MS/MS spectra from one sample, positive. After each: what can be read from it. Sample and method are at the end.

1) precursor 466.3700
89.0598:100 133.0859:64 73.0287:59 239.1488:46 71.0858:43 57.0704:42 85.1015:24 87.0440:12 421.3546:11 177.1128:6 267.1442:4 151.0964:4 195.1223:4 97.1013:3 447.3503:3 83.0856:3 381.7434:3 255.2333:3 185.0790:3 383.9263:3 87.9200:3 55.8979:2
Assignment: By mass alone: 89.0598 C4H9O2+, 87.0440 C4H7O2+, 85.1015 C6H13+, 73.0287 C3H5O2+, 71.0858 C5H11+, 57.0704 C4H9+. No confident formula. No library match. It comes off at 402 s.

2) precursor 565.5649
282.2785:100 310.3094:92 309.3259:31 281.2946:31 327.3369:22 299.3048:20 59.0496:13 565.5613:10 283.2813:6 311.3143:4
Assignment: Likely N-[2-(hexadecanoylamino)ethyl]octadecanamide, CCCCCCCCCCCCCCCCCC(=O)NCCNC(=O)CCCCCCCCCCCCCCC or a close isomer (C36H72N2O2, [M+H]+). Likely class: Fatty Acyls. It comes off at 407 s.
Chance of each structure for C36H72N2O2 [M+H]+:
N-[2-(hexadecanoylamino)ethyl]octadecanamide, CCCCCCCCCCCCCCCCCC(=O)NCCNC(=O)CCCCCCCCCCCCCCC 73%
other 27%
Peak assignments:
565.5613 precursor
327.3369 C20H43N2O+
310.3094 C20H40NO+
309.3259 C20H41N2+
299.3048 C18H39N2O+
282.2785 C18H36NO+
281.2946 C18H37N2+
59.0496 C3H7O+

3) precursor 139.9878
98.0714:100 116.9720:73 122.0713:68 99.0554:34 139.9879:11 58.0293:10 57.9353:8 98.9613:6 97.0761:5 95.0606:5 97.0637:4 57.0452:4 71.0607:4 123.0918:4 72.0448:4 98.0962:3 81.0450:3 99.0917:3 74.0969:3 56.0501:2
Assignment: Likely inorganic or metal-containing ion. A better scan would help confirm this. It comes off at 416 s.

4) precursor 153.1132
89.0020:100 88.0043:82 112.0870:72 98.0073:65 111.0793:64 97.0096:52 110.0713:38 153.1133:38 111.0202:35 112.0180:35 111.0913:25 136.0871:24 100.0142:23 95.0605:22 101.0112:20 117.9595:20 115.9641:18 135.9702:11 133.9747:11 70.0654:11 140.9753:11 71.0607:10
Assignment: Best ion formula, uncertain: C7H13N4+. Much of the strong signal is not assigned to this ion. It comes off at 405 s.

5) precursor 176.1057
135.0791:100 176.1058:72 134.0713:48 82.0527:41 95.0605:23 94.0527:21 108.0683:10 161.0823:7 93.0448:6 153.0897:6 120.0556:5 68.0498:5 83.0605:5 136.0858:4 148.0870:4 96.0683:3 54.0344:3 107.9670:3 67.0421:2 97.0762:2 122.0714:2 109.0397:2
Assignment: Best ion formula, uncertain: C9H15NNaO+. This ion alone may not settle the call. It comes off at 409 s.
Peak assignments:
176.1058 precursor
68.0498 C4H6N+

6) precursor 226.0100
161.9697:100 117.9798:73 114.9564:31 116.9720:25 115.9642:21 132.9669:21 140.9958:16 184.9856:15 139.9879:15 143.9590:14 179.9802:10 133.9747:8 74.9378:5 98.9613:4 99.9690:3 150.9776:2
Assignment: Likely inorganic or metal-containing ion. It comes off at 409 s.

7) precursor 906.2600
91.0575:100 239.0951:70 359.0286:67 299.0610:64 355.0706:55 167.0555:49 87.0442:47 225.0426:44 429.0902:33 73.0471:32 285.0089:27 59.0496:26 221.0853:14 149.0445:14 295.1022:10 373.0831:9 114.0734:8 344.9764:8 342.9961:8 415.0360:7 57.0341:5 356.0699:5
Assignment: Likely siloxane background ion. It comes off at 412 s.

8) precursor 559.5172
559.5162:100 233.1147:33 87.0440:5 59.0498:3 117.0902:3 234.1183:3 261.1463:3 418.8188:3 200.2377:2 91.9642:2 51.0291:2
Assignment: Composition C34H68N2NaO2+; not identified further. This ion alone may not settle the call. It comes off at 411 s.

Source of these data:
Species: Homo sapiens
Mass spectrometer: Q Exactive
Study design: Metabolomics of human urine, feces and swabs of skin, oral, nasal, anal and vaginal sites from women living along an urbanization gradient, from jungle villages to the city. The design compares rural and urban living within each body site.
Extract: ethanol-water (9:1)
Clinical group: healthy
Material: nasal cavity
Method: C18 positive ESI, Q Exactive
Dataset: Amerindians UrbanizationGradient
